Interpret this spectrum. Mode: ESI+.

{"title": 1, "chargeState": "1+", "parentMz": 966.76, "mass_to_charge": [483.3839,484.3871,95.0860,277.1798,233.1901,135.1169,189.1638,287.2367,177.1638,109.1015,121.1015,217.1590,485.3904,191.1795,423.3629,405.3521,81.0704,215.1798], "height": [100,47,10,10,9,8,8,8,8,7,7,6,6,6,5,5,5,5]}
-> Small ions: 109.1015 C8H13+, 95.0860 C7H11+, 81.0704 C6H9+. Formula: undetermined. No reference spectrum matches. Retention time: 8.8 min.

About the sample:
Organism: Euphorbiaceae
MS platform: Q-Exactive Plus
Preparation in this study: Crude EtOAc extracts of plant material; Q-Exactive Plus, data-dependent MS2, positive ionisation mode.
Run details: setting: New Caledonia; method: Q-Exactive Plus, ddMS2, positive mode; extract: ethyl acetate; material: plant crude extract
Project: New Caledonian Euphorbiaceae part1
Repository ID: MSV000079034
